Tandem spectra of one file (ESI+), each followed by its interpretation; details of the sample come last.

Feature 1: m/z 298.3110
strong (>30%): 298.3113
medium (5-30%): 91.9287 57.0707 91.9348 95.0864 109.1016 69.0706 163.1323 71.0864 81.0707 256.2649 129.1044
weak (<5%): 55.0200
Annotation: Fragment formulas: 109.1016 C8H13+, 95.0864 C7H11+, 81.0707 C6H9+, 71.0864 C5H11+, 69.0706 C5H9+, 57.0707 C4H9+. Composition C19H40NO+; not identified further. tR 7.7 min.

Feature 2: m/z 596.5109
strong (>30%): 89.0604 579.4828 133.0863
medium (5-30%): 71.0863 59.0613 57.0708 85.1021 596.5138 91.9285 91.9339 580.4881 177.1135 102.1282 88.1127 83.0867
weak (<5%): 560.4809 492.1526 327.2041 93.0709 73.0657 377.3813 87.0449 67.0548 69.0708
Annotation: Assigned ions: 579.4828 C32H67O8+, 71.0863 C5H11+, 57.0708 C4H9+. Tentatively CCCCCCCCCCCCCCCCCCOCCOCCOCCOCCOCCOCCOCCO or a related isomer (C32H66O8, [M+NH4]+). Likely class: Organooxygen compounds. tR 7.7 min.
Chance of each structure for C32H66O8 [M+NH4]+: CCCCCCCCCCCCCCCCCCOCCOCCOCCOCCOCCOCCOCCO: 0.60; other: 0.40

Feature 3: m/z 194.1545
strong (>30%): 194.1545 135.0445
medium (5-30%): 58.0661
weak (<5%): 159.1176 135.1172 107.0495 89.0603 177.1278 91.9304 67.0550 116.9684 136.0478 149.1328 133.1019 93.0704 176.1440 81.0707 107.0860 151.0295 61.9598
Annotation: Peaks explained: 159.1176 C12H15+, 58.0661 C3H8N+. Likely formula C12H19NO ([M+H]+, ion C12H20NO+). tR 7.7 min.

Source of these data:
Organism: Homo sapiens
Mass spectrometer: Q-Exactive
Preparation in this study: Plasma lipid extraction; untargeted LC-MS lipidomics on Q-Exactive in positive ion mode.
Method: positive mode LC-MS, Q-Exactive
Clinical group: normal control
Material: plasma
Title: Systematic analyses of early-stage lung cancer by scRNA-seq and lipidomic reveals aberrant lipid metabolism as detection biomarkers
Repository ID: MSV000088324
